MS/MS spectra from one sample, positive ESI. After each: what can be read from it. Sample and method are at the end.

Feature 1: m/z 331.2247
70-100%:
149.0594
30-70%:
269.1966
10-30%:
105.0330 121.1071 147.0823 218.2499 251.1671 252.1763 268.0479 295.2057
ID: Ion formula probably C21H31O3+. A better scan would help confirm this. Some main peaks are unassigned, so the spectrum may be mixed. Retention 4.3 min.

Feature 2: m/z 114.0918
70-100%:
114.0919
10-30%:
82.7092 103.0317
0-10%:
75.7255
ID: The ion is C6H12NO+. A better scan would help confirm this. Retention 4.3 min.

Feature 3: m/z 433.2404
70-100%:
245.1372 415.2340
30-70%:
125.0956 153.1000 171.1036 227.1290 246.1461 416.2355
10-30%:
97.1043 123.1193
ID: The ion is C21H37O9+. A better scan would help confirm this. Some main peaks are unassigned, so the spectrum may be mixed. Retention 4.4 min.

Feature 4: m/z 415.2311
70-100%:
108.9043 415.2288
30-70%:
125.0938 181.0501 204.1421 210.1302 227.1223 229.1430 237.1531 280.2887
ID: Ion formula probably C21H35O8+. Possibly formed in the source. Some main peaks are unassigned, so the spectrum may be mixed. Retention 4.5 min.

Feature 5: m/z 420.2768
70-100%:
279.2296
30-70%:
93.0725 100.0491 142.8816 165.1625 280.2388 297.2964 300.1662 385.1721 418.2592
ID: Ion formula probably C24H38NO5+. Some main peaks are unassigned, so the spectrum may be mixed. Retention 4.5 min.

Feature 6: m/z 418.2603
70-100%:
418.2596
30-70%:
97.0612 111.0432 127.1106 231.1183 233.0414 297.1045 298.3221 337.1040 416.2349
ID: Ion formula probably C21H40NO5S+. A better scan would help confirm this. Some main peaks are unassigned, so the spectrum may be mixed. Retention 4.5 min.

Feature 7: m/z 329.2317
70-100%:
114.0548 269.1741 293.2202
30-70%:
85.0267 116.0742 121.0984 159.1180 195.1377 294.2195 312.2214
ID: Ion formula probably C18H33O5+. A better scan would help confirm this. Some main peaks are unassigned, so the spectrum may be mixed. Retention 4.5 min.

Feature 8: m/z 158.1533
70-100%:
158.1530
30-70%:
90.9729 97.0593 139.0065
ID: Ion formula probably C9H20NO+. A better scan would help confirm this. Retention 4.5 min.

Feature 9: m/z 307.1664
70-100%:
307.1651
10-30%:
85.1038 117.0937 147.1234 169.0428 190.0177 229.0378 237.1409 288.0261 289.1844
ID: The ion is C19H24NaO2+. Another ion of the same compound would help confirm this. Some main peaks are unassigned, so the spectrum may be mixed. Retention 4.6 min.

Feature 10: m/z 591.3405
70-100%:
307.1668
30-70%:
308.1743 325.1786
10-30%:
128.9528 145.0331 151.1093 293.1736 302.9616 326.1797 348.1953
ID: Ion formula probably C38H48NaO4+. A better scan would help confirm this. Retention 4.6 min.
Peak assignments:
- m/z 151.1093 C8H16NaO+

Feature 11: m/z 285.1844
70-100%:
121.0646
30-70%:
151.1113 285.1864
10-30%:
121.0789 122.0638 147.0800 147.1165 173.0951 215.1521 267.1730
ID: Tentatively Androsta-1,4-Dien-3,17-Dione, CC12C=CC(=O)C=C1CCC1C2CCC2(C)C(=O)CCC12 (C19H24O2, [M+H]+). Class: Steroids and steroid derivatives. Retention 4.6 min.
Peak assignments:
- m/z 121.0646 C8H9O+ loss of C11H16O
- m/z 147.0800 C10H11O+ loss of C9H14O
- m/z 147.1165 C11H15+ loss of C8H10O2
- m/z 151.1113 C10H15O+ loss of C9H10O
- m/z 173.0951 C12H13O+ loss of C7H12O
- m/z 267.1730 C19H23O+ loss of H2O
- m/z 285.1864 C19H25O2+ precursor
Ranked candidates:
- Androsta-1,4-Dien-3,17-Dione, CC12C=CC(=O)C=C1CCC1C2CCC2(C)C(=O)CCC12 as [M+H]+, p=0.56
- CC12C=CC(=O)C=C1CCC1C2CCC2(C)C(O)CCC12O as [M+H-H2O]+, p=0.10
- CC12CCC3C(CCC4=CC(=O)C=CC43C)C1CC(=O)C2 as [M+H]+, p=0.10
- CC12C=CC(=O)C=C1CCC1C2CCC2(C)C(O)=CCC12 as [M+H]+, p=0.09
- none of these, p=0.15

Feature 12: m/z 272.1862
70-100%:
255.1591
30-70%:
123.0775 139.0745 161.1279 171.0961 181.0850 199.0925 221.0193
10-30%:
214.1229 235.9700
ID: Ion formula probably C14H26NO4+. A better scan would help confirm this. Some main peaks are unassigned, so the spectrum may be mixed. Retention 4.6 min.

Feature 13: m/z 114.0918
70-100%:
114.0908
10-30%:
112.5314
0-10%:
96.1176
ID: Ion formula probably C6H12NO+. A better scan would help confirm this. Retention 4.6 min.

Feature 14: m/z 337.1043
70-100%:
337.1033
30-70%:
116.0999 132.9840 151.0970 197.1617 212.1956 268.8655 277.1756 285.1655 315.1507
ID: Ion formula probably C18H18NaO5+. Another ion of the same compound would help confirm this. Some main peaks are unassigned, so the spectrum may be mixed. Retention 4.6 min.

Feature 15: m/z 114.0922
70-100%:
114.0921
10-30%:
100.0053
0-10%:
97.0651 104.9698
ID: Ion formula probably C6H12NO+. A better scan would help confirm this. Retention 4.7 min.

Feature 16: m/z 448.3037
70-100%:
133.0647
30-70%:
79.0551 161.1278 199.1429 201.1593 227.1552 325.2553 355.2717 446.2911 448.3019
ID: Ion formula probably C26H42NO5+. A better scan would help confirm this. Retention 4.7 min.

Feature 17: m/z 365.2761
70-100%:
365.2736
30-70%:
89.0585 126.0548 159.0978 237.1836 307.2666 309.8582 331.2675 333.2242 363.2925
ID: Ion formula probably C19H38N2NaO3+. A better scan would help confirm this. Retention 4.8 min.

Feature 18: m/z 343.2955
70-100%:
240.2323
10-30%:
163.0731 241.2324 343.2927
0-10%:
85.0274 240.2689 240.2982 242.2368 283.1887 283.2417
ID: Ion formula probably C19H39N2O3+. Retention 4.8 min.
Peak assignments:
- m/z 85.0274 C4H5O2+
- m/z 240.2323 C15H30NO+ loss of C4H9NO2
- m/z 240.2689 C16H34N+ loss of C3H5NO3
- m/z 343.2927 C19H39N2O3+ precursor

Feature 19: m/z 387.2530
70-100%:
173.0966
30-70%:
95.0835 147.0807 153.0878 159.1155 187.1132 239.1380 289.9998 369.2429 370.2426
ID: Ion formula probably C24H35O4+. Some main peaks are unassigned, so the spectrum may be mixed. Retention 4.8 min.

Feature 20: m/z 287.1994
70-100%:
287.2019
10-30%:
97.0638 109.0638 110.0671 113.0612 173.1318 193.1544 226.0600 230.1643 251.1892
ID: Ion formula probably C19H27O2+. Retention 4.9 min.

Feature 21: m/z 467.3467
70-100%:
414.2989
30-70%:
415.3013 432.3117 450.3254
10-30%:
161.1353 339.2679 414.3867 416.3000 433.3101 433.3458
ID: Likely Glycoursodeoxycholic acid, CC(CCC(=O)NCC(=O)O)C1CCC2C3C(O)CC4CC(O)CCC4(C)C3CCC12C or a close isomer (C26H43NO5, [M+NH4]+). Retention 4.9 min.

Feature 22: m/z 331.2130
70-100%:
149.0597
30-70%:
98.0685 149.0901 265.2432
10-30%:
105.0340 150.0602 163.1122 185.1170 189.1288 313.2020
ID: Neutral losses: H2O to 313.2020. Formula: undetermined. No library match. Retention 4.9 min.

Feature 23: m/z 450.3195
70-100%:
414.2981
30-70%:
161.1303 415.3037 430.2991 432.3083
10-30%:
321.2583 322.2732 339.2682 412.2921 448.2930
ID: [M+H]+ of C26H43NO5; a weak lead is glycodeoxycholic acid, CC(CCC(=O)NCC(=O)O)C1CCC2C3CCC4CC(O)CCC4(C)C3CC(O)C12C or something close to it. Some main peaks are unassigned, so the spectrum may be mixed. Retention 4.9 min.

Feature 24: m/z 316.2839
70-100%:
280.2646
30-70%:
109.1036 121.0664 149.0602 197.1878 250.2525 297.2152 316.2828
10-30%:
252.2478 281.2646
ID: Ion formula probably C18H38NO3+. Some main peaks are unassigned, so the spectrum may be mixed. Retention 5.0 min.

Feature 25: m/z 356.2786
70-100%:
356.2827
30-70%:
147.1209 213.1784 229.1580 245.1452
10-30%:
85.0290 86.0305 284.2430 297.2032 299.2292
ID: Ion formula probably C20H38NO4+. A better scan would help confirm this. Some main peaks are unassigned, so the spectrum may be mixed. Retention 5.1 min.

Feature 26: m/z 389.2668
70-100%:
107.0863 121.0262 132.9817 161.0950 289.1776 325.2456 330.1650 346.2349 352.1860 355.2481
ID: Ion formula probably C24H37O4+. A better scan would help confirm this. Some main peaks are unassigned, so the spectrum may be mixed. Retention 5.1 min.

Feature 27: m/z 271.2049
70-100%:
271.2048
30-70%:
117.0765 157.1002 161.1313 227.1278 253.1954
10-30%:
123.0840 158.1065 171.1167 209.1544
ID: Ion formula probably C19H27O+. A better scan would help confirm this. Some main peaks are unassigned, so the spectrum may be mixed. Retention 5.1 min.

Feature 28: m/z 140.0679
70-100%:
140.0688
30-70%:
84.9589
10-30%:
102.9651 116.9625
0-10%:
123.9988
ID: The ion is C5H11NNaO2+. Another ion of the same compound would help confirm this. Retention 5.2 min.

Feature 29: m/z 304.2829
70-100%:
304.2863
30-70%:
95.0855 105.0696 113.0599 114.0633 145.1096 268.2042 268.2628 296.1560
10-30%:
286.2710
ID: Ion formula probably C17H38NO3+. A better scan would help confirm this. Retention 5.2 min.

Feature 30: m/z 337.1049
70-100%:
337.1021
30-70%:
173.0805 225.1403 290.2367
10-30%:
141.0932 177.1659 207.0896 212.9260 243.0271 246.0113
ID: Ion formula probably C18H18NaO5+. Another ion of the same compound would help confirm this. Some main peaks are unassigned, so the spectrum may be mixed. Retention 5.2 min.

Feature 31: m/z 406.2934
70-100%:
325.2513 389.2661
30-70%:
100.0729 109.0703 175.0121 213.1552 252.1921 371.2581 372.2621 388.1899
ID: Ion formula probably C24H40NO4+. Some main peaks are unassigned, so the spectrum may be mixed. Retention 5.3 min.

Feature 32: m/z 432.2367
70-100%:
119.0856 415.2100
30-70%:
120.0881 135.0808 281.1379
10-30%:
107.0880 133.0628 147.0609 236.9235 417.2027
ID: [M+NH4]+ of C24H30O6; a weak lead is Dimethyldibenzylidene sorbitol, Cc1ccc(C2OC3COC(c4ccc(C)c(C)c4)OC3C(C(O)CO)O2)cc1C or something close to it. A better scan would help confirm this. Retention 5.4 min.
Peak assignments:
- m/z 119.0856 C9H11+
- m/z 135.0808 C9H11O+
- m/z 281.1379 C15H21O5+ loss of C9H13NO
- m/z 415.2100 C24H31O6+ loss of NH3
Ranked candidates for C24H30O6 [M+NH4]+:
- Dimethyldibenzylidene sorbitol, Cc1ccc(C2OC3COC(c4ccc(C)c(C)c4)OC3C(C(O)CO)O2)cc1C, p=0.06
- CCc1ccc(C2OC3COC(c4ccc(CC)cc4)OC3C(C(O)CO)O2)cc1, p=0.05
- Cc1ccc(C2OCC(C(O)C(O)C3COC(c4ccc(C)c(C)c4)O3)O2)cc1C, p=0.04
- Cc1cc(C)cc(C2OC3COC(c4cc(C)cc(C)c4)OC3C(C(O)CO)O2)c1, p=0.04
- none of these, p=0.81

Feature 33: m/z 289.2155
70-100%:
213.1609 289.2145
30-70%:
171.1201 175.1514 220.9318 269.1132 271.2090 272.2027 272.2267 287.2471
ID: Ion formula probably C19H29O2+. Some main peaks are unassigned, so the spectrum may be mixed. Retention 5.4 min.

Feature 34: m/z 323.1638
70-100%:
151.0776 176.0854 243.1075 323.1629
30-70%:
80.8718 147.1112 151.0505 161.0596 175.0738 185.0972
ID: The ion is C21H23O3+. A better scan would help confirm this. Some main peaks are unassigned, so the spectrum may be mixed. Retention 5.5 min.

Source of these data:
Organism or sample type: Homo sapiens
Acquired on: maXis
Sample metadata: treatment: personal products resumed; time: week 8; material: skin swab, Armpit; method: C18 positive ESI, maXis Q-TOF; clinical group: healthy
Data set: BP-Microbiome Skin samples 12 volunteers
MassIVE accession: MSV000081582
